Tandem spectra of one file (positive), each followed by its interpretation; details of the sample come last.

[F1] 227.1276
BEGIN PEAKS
	mz:120.056, rel:100
	mz:163.112, rel:86, id:C11H15O+ loss of CH2O2 + H2O
	mz:121.101, rel:82
	mz:83.086, rel:78, id:C6H11+ loss of C6H8O4
	mz:147.080, rel:76
	mz:181.122, rel:68, id:C11H17O2+ loss of CH2O2
	mz:135.117, rel:56, id:C10H15+ loss of C2H4O4
	mz:159.080, rel:50, id:C11H11O+ loss of CH8O3
	mz:95.086, rel:49, id:C7H11+ loss of C5H8O4
	mz:145.101, rel:44
	mz:55.055, rel:40, id:C4H7+ loss of C8H12O4
	mz:93.070, rel:36, id:C7H9+ loss of C5H10O4
	mz:107.086, rel:34, id:C8H11+ loss of C4H8O4
	mz:185.096, rel:32
	mz:81.070, rel:32, id:C6H9+ loss of C6H10O4
	mz:171.081, rel:29
	mz:185.133, rel:28
	mz:107.049, rel:26, id:C7H7O+ loss of C5H12O3
	mz:143.086, rel:26, id:C11H11+ loss of CH8O4
	mz:183.117, rel:26
	mz:171.117, rel:25
	mz:173.096, rel:23, id:C12H13O+ loss of 3 H2O
END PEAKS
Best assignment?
Ion C12H19O4+, likely [M+H]+ of C12H18O4; structure open. It comes off at 4.6 min.

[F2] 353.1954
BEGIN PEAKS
	mz:74.097, rel:100
	mz:137.060, rel:30, id:C8H9O2+
	mz:107.086, rel:21, id:C8H11+
	mz:167.107, rel:14, id:C10H15O2+ loss of C9H14O4
	mz:121.101, rel:14
	mz:95.086, rel:12, id:C7H11+
	mz:109.065, rel:12, id:C7H9O+
	mz:119.086, rel:12, id:C9H11+
	mz:93.070, rel:12, id:C7H9+
	mz:159.117, rel:12
	mz:81.070, rel:12, id:C6H9+
	mz:123.081, rel:11
	mz:57.071, rel:10, id:C4H9+
	mz:133.101, rel:10
	mz:125.060, rel:10, id:C7H9O2+
	mz:149.096, rel:10
	mz:105.070, rel:10, id:C8H9+
	mz:97.065, rel:9, id:C6H9O+
	mz:145.101, rel:9
	mz:151.039, rel:9, id:C8H7O3+
	mz:135.081, rel:9
	mz:109.101, rel:9, id:C8H13+
END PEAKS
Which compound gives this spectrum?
Ion C19H29O6+, likely [M+H]+ of C19H28O6; structure open. It comes off at 4.5 min.

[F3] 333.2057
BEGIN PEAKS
	mz:315.195, rel:100
	mz:333.205, rel:87, id:C20H29O4+ (precursor)
	mz:287.200, rel:87
	mz:269.189, rel:83
	mz:107.086, rel:83, id:C8H11+
	mz:121.101, rel:74
	mz:271.168, rel:73
	mz:95.086, rel:55, id:C7H11+
	mz:227.143, rel:54, id:C16H19O+ loss of C4H10O3
	mz:231.138, rel:53, id:C15H19O2+ loss of C5H10O2
	mz:119.086, rel:52, id:C9H11+
	mz:93.070, rel:51, id:C7H9+
	mz:159.117, rel:51
	mz:145.101, rel:51
	mz:213.128, rel:51, id:C15H17O+ loss of C5H12O3
	mz:287.163, rel:50
	mz:161.096, rel:48, id:C11H13O+ loss of C9H16O3
	mz:69.071, rel:48, id:C5H9+
	mz:215.143, rel:47, id:C15H19O+ loss of C5H10O3
	mz:175.112, rel:46, id:C12H15O+ loss of C8H14O3
	mz:81.070, rel:46, id:C6H9+
	mz:109.101, rel:46, id:C8H13+
END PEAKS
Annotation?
The ion is C20H29O4+. It comes off at 4.7 min.

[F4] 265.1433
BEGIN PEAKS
	mz:225.127, rel:100
	mz:219.138, rel:28, id:C14H19O2+ loss of CH2O2
	mz:203.143, rel:27, id:C14H19O+ loss of CH2O3
	mz:159.117, rel:23
	mz:201.127, rel:22, id:C14H17O+ loss of CH2O2 + H2O
	mz:81.070, rel:21, id:C6H9+ loss of C9H12O4
	mz:121.101, rel:21
	mz:119.086, rel:19, id:C9H11+ loss of C6H10O4
	mz:93.070, rel:19, id:C7H9+ loss of C8H12O4
	mz:265.142, rel:19, id:C15H21O4+ (precursor)
	mz:107.086, rel:18, id:C8H11+ loss of C7H10O4
	mz:197.096, rel:18, id:C14H13O+ loss of CH8O3
	mz:105.070, rel:17, id:C8H9+ loss of C7H12O4
	mz:183.080, rel:17, id:C13H11O+ loss of C2H10O3
	mz:131.086, rel:17
	mz:173.132, rel:16, id:C13H17+ loss of C2H4O4
	mz:95.086, rel:16, id:C7H11+ loss of C8H10O4
	mz:133.101, rel:16
	mz:207.117, rel:15
	mz:247.133, rel:15, id:C15H19O3+ loss of H2O
	mz:226.130, rel:14
	mz:145.101, rel:14
END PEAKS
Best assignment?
The ion is C15H21O4+. It comes off at 4.6 min.

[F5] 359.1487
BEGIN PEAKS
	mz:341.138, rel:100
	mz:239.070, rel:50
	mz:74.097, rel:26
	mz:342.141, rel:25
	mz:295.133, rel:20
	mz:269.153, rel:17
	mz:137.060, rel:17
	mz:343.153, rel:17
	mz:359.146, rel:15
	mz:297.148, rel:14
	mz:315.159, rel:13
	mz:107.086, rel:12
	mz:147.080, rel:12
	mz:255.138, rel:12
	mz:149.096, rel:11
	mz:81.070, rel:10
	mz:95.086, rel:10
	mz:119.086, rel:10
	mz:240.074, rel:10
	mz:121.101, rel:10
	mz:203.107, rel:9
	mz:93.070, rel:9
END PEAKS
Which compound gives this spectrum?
The ion is C20H23O6+. It comes off at 4.7 min.

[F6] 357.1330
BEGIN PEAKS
	mz:137.060, rel:100, id:C8H9O2+
	mz:74.097, rel:37
	mz:307.096, rel:20
	mz:341.137, rel:17
	mz:151.039, rel:17, id:C8H7O3+
	mz:165.055, rel:16, id:C9H9O3+ loss of C11H12O3
	mz:161.060, rel:12, id:C10H9O2+ loss of C10H12O4
	mz:261.091, rel:12, id:C18H13O2+ loss of C2H8O4
	mz:289.085, rel:12
	mz:175.075, rel:11, id:C11H11O2+ loss of C9H10O4
	mz:107.086, rel:10, id:C8H11+
	mz:55.018, rel:10, id:C3H3O+
	mz:279.101, rel:10
	mz:321.111, rel:9
	mz:247.075, rel:9
	mz:81.070, rel:9, id:C6H9+
	mz:147.044, rel:9, id:C9H7O2+
	mz:138.063, rel:9
	mz:109.065, rel:9, id:C7H9O+
	mz:95.086, rel:9, id:C7H11+
	mz:277.086, rel:8, id:C18H13O3+ loss of C2H8O3
	mz:119.086, rel:8, id:C9H11+
END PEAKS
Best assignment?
Ion formula probably C20H21O6+. It comes off at 4.8 min.

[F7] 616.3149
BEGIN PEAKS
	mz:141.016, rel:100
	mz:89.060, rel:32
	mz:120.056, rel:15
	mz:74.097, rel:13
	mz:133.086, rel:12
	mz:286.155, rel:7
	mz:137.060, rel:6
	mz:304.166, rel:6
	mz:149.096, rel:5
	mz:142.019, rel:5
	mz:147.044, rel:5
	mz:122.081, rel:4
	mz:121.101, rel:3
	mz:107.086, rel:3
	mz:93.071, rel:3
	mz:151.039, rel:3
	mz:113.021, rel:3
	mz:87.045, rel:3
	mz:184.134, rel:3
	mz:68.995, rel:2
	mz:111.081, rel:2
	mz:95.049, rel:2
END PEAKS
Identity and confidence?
By mass alone: 120.056 C6H6N3+, 89.060 C4H9O2+, 74.097 C4H12N+. Commonly read as 89.060 (polyethylene glycol unit), though other structures fit. Formula: undetermined. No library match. It comes off at 4.7 min.

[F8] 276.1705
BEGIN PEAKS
	mz:120.056, rel:100, id:C6H6N3+ loss of C9H16O2
	mz:83.050, rel:21, id:C5H7O+ loss of C10H15N3O
	mz:69.034, rel:21, id:C4H5O+
	mz:231.138, rel:12
	mz:59.050, rel:9, id:C3H7O+
	mz:121.059, rel:6
	mz:203.143, rel:6, id:C14H19O+ loss of CH3N3O
	mz:171.117, rel:4
	mz:55.055, rel:4
	mz:189.127, rel:3
	mz:155.071, rel:3
	mz:173.132, rel:3
	mz:213.127, rel:3
	mz:69.070, rel:3
	mz:175.075, rel:3
	mz:185.132, rel:3
	mz:87.045, rel:2
	mz:249.148, rel:2
	mz:119.086, rel:2
	mz:159.117, rel:2
	mz:105.070, rel:2
	mz:145.101, rel:2
END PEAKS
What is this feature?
Ion formula probably C15H22N3O2+. It comes off at 4.6 min.

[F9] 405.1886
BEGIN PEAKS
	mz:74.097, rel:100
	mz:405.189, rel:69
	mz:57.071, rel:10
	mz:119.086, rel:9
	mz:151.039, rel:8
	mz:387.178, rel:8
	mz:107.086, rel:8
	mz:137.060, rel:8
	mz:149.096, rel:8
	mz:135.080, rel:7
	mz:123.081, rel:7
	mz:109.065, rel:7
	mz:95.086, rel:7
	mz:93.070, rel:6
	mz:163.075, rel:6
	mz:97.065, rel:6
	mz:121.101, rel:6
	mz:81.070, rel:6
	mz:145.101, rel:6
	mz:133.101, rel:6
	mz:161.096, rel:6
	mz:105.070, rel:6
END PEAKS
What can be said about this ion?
Ion formula probably C20H30NaO7+. Some main peaks are unassigned, so the spectrum may be mixed. It comes off at 4.5 min.

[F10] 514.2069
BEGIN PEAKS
	mz:437.159, rel:100, id:C25H25O7+ loss of C2H7NO2
	mz:74.097, rel:75
	mz:281.044, rel:68, id:C16H9O5+
	mz:419.148, rel:51
	mz:455.170, rel:44, id:C25H27O8+ loss of C2H5NO
	mz:438.162, rel:33
	mz:140.107, rel:32
	mz:279.065, rel:23
	mz:420.154, rel:22
	mz:282.050, rel:19
	mz:295.060, rel:19, id:C17H11O5+
	mz:149.096, rel:15
	mz:137.060, rel:14, id:C8H9O2+
	mz:456.173, rel:14
	mz:122.081, rel:13
	mz:95.086, rel:12, id:C7H11+
	mz:93.070, rel:11, id:C7H9+
	mz:283.059, rel:11
	mz:307.060, rel:11, id:C18H11O5+
	mz:109.065, rel:11, id:C7H9O+
	mz:158.117, rel:10, id:C8H16NO2+
	mz:265.050, rel:10, id:C16H9O4+
END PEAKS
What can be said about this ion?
Ion formula probably C27H32NO9+. It comes off at 4.8 min.

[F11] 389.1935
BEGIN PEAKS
	mz:389.195, rel:100, id:C20H30NaO6+ (precursor)
	mz:74.097, rel:46
	mz:107.086, rel:8, id:C8H11+
	mz:95.086, rel:7, id:C7H11+
	mz:119.086, rel:7, id:C9H11+
	mz:147.080, rel:7
	mz:371.187, rel:6
	mz:149.096, rel:6
	mz:93.070, rel:6, id:C7H9+
	mz:123.081, rel:5
	mz:145.101, rel:5
	mz:57.071, rel:5, id:C4H9+
	mz:81.070, rel:5, id:C6H9+
	mz:109.065, rel:5, id:C7H9O+
	mz:135.081, rel:5
	mz:121.101, rel:5
	mz:137.060, rel:5, id:C8H9O2+
	mz:133.101, rel:5
	mz:157.101, rel:5, id:C12H13+
	mz:173.096, rel:4, id:C12H13O+
	mz:159.117, rel:4
	mz:199.112, rel:4, id:C14H15O+ loss of C6H15NaO5
END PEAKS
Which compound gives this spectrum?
Ion C20H30NaO6+, likely [M+Na]+ of C20H30O6; structure open. It comes off at 4.7 min.

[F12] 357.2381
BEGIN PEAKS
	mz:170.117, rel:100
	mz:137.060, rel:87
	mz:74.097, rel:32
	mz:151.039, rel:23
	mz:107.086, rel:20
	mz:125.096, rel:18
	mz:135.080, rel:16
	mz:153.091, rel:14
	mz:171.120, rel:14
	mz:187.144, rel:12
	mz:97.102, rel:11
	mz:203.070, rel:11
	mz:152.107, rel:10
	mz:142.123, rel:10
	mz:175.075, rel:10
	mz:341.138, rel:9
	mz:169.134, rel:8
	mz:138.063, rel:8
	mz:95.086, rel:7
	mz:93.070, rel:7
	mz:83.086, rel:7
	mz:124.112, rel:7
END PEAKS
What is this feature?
Formula candidates: C18H33N2O5+ 0.63. If right, neutral C18H32N2O5, [M+H]+. If C18H33N2O5+: fragments: 187.144 C9H19N2O2+, 175.075 C11H11O2+, 170.117 C9H16NO2+, 169.134 C9H17N2O+, 153.091 C9H13O2+, 152.107 C9H14NO+, 151.039 C8H7O3+, 142.123 C8H16NO+, 137.060 C8H9O2+, 125.096 C8H13O+, 124.112 C8H14N+, 107.086 C8H11+, 97.102 C7H13+, 95.086 C7H11+, 93.070 C7H9+, 83.086 C6H11+, 74.097 C4H12N+. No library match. It comes off at 4.7 min.

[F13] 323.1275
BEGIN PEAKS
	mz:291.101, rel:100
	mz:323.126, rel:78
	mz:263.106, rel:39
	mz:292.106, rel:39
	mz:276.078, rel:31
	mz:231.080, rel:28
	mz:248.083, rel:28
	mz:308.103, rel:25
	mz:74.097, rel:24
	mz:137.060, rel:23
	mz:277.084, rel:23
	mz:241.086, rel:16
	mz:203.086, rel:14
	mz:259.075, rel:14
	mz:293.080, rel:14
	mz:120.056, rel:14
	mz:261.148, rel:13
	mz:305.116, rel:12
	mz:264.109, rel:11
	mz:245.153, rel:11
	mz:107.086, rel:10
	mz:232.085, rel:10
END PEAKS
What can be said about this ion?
Losses from the precursor: CH4O to 291.101. By mass alone: 120.056 C6H6N3+, 107.086 C8H11+, 74.097 C4H12N+. Formula: undetermined. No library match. It comes off at 4.6 min.

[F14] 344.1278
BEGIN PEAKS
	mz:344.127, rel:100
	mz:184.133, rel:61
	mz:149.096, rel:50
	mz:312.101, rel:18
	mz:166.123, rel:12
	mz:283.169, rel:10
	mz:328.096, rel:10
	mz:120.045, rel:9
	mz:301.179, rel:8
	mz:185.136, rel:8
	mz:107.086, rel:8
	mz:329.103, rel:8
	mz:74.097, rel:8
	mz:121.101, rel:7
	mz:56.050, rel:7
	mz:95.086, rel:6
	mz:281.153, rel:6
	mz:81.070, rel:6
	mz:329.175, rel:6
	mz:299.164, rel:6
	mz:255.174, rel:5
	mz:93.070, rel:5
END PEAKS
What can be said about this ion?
Losses from the precursor: CH4O to 312.101. By mass alone: 166.123 C10H16NO+, 107.086 C8H11+, 95.086 C7H11+, 93.070 C7H9+, 81.070 C6H9+, 74.097 C4H12N+. Formula: undetermined. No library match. It comes off at 4.6 min.

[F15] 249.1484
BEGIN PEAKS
	mz:231.138, rel:100, id:C15H19O2+ loss of H2O
	mz:107.086, rel:89, id:C8H11+ loss of C7H10O3
	mz:119.086, rel:63, id:C9H11+ loss of C6H10O3
	mz:145.101, rel:58
	mz:203.143, rel:54, id:C14H19O+ loss of CH2O2
	mz:111.081, rel:53, id:C7H11O+ loss of C8H10O2
	mz:249.148, rel:53, id:C15H21O3+ (precursor)
	mz:233.116, rel:50
	mz:205.122, rel:49, id:C13H17O2+ loss of C2H4O
	mz:105.070, rel:49, id:C8H9+ loss of C7H12O3
	mz:191.106, rel:46, id:C12H15O2+ loss of C3H6O
	mz:69.070, rel:46, id:C5H9+ loss of C10H12O3
	mz:133.101, rel:45
	mz:95.086, rel:45, id:C7H11+ loss of C8H10O3
	mz:137.023, rel:44, id:C7H5O3+ loss of C8H16
	mz:185.132, rel:44, id:C14H17+ loss of CH2O2 + H2O
	mz:93.070, rel:44, id:C7H9+ loss of C8H12O3
	mz:81.070, rel:40, id:C6H9+ loss of C9H12O3
	mz:161.096, rel:40, id:C11H13O+ loss of C4H8O2
	mz:159.117, rel:39
	mz:173.096, rel:35, id:C12H13O+ loss of C3H8O2
	mz:161.132, rel:35, id:C12H17+ loss of C3H4O3
END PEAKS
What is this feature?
The ion is C15H21O3+. This scan alone may not settle the call. It comes off at 4.8 min.

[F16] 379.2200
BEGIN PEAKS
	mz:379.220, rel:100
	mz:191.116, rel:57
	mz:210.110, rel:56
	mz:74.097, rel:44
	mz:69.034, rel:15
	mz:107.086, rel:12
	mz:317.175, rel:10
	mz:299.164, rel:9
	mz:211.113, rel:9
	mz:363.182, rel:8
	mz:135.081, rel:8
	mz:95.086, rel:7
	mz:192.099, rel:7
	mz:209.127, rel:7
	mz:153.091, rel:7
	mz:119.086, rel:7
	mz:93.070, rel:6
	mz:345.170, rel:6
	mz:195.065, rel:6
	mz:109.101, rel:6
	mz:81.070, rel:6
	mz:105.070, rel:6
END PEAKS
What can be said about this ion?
By mass alone: 119.086 C9H11+, 109.101 C8H13+, 107.086 C8H11+, 105.070 C8H9+, 95.086 C7H11+, 93.070 C7H9+, 81.070 C6H9+, 74.097 C4H12N+, 69.034 C4H5O+. Formula: undetermined. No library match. It comes off at 4.6 min.

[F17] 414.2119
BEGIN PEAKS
	mz:74.097, rel:100, id:C4H12N+
	mz:107.086, rel:12, id:C8H11+
	mz:57.071, rel:10, id:C4H9+
	mz:167.107, rel:8, id:C10H15O2+
	mz:149.096, rel:7
	mz:121.101, rel:7
	mz:83.050, rel:7, id:C5H7O+
	mz:95.086, rel:7, id:C7H11+
	mz:123.080, rel:7
	mz:135.081, rel:7
	mz:109.065, rel:6, id:C7H9O+
	mz:119.086, rel:6, id:C9H11+
	mz:81.070, rel:6, id:C6H9+
	mz:161.096, rel:6, id:C11H13O+
	mz:137.060, rel:6, id:C8H9O2+
	mz:93.070, rel:6, id:C7H9+
	mz:145.101, rel:6
	mz:97.065, rel:5, id:C6H9O+
	mz:120.056, rel:5
	mz:133.101, rel:5
	mz:163.075, rel:5, id:C10H11O2+
	mz:175.075, rel:5, id:C11H11O2+
END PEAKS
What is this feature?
Ion formula probably C20H32NO8+. It comes off at 4.5 min.

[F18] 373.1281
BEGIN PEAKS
	mz:151.039, rel:100, id:C8H7O3+
	mz:137.060, rel:23, id:C8H9O2+
	mz:342.112, rel:22
	mz:328.096, rel:19
	mz:225.127, rel:16, id:C16H17O+ loss of C4H4O6
	mz:74.097, rel:13
	mz:267.174, rel:12
	mz:285.185, rel:11
	mz:257.190, rel:10
	mz:152.042, rel:10
	mz:203.106, rel:10, id:C13H15O2+ loss of C7H6O5
	mz:149.096, rel:9
	mz:358.107, rel:9
	mz:243.138, rel:9, id:C16H19O2+ loss of C4H2O5
	mz:175.075, rel:9, id:C11H11O2+ loss of C9H10O5
	mz:95.086, rel:8, id:C7H11+
	mz:359.113, rel:8, id:C19H19O7+ loss of CH2
	mz:327.088, rel:8
	mz:203.071, rel:7, id:C12H11O3+ loss of C8H10O4
	mz:109.065, rel:7, id:C7H9O+
	mz:299.200, rel:7
	mz:81.070, rel:7, id:C6H9+
END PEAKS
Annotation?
Ion C20H21O7+, likely [M+H]+ of C20H20O7; structure open. It comes off at 4.6 min.

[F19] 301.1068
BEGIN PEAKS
	mz:120.056, rel:100
	mz:181.049, rel:87, id:C9H9O4+ loss of C8H8O
	mz:286.155, rel:23
	mz:301.109, rel:20, id:C17H17O5+ (precursor)
	mz:109.101, rel:17
	mz:121.101, rel:17
	mz:93.070, rel:12, id:C7H9+
	mz:123.081, rel:11
	mz:95.086, rel:11, id:C7H11+
	mz:107.086, rel:10, id:C8H11+ loss of C9H6O5
	mz:182.053, rel:9
	mz:247.075, rel:8, id:C17H11O2+ loss of 3 H2O
	mz:81.070, rel:8, id:C6H9+
	mz:147.044, rel:8, id:C9H7O2+ loss of C8H10O3
	mz:131.085, rel:8
	mz:149.096, rel:8
	mz:119.086, rel:7, id:C9H11+ loss of C8H6O5
	mz:79.055, rel:7, id:C6H7+
	mz:171.117, rel:6, id:C13H15+ loss of C4H2O5
	mz:255.174, rel:6
	mz:285.185, rel:6
	mz:105.070, rel:6, id:C8H9+ loss of C9H8O5
END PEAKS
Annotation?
Ion formula probably C17H17O5+. It comes off at 4.6 min.
Possible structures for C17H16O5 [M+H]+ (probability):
  Farrerol, Cc1c(O)c(C)c2c(c1O)C(=O)CC(c1ccc(O)cc1)O2 (9%)
  Cc1c(O)c(C)c2c(c1O)C(=O)CC(c1ccccc1O)O2 (3%)
  none of these (88%)

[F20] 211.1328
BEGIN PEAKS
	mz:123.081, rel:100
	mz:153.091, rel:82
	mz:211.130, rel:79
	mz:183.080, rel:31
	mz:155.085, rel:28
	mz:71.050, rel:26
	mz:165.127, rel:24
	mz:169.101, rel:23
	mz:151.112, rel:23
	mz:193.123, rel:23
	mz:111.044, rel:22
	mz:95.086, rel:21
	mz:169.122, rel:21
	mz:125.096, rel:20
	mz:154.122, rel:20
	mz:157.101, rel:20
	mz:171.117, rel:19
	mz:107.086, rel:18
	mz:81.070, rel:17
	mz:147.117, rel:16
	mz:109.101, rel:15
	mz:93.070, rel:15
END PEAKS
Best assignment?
Losses from the precursor: H2O to 193.123, C2H2O to 169.122, CH2O2 to 165.127, C2H4O2 to 151.112. By mass alone: 169.122 C10H17O2+, 165.127 C11H17O+, 154.122 C9H16NO+, 151.112 C10H15O+, 147.117 C11H15+, 125.096 C8H13O+, 111.044 C6H7O2+, 109.101 C8H13+, 107.086 C8H11+, 95.086 C7H11+, 93.070 C7H9+, 81.070 C6H9+, 71.050 C4H7O+. Formula: undetermined. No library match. It comes off at 4.5 min.

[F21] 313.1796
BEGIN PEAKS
	mz:267.173, rel:100
	mz:269.189, rel:85
	mz:211.112, rel:84, id:C15H15O+ loss of C5H10O2
	mz:187.112, rel:77, id:C13H15O+ loss of C7H10O2
	mz:147.080, rel:72
	mz:313.179, rel:71, id:C20H25O3+ (precursor)
	mz:107.086, rel:65, id:C8H11+
	mz:145.101, rel:63
	mz:225.127, rel:53, id:C16H17O+ loss of C4H8O2
	mz:74.097, rel:53
	mz:95.086, rel:52, id:C7H11+
	mz:121.101, rel:51
	mz:227.143, rel:51, id:C16H19O+ loss of C4H6O2
	mz:119.086, rel:50, id:C9H11+ loss of C11H14O3
	mz:185.096, rel:50, id:C13H13O+ loss of C7H12O2
	mz:161.096, rel:48, id:C11H13O+ loss of C9H12O2
	mz:109.102, rel:47, id:C8H13+
	mz:269.152, rel:47
	mz:81.070, rel:47, id:C6H9+
	mz:133.101, rel:47
	mz:255.074, rel:46
	mz:213.127, rel:43, id:C15H17O+ loss of C5H8O2
END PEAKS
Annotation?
The ion is C20H25O3+. It comes off at 4.5 min.

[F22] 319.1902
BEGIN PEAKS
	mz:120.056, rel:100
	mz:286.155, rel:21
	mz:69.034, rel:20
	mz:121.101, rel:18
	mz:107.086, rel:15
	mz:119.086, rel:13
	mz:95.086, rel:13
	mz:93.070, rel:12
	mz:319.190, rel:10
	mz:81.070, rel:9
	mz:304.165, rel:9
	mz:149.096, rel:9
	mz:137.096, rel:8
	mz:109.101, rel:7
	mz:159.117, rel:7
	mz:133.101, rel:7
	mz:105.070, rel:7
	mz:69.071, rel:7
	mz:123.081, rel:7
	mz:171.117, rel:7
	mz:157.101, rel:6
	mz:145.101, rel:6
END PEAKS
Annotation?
The ion is C19H27O4+. It comes off at 4.7 min.

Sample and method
Source given for the study: environmental samples
Mass spectrometer: Q Exactive HF
Preparation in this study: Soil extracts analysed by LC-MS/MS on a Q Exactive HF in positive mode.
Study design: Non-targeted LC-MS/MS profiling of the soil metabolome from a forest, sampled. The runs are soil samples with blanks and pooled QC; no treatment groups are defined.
Setting: forest
Material: forest soil
Method: positive mode LC-MS/MS, Q Exactive HF
Dataset: Tuebingen Forest Soil Meta-Metabolome
Tags: Soil, Meta-Metabolome
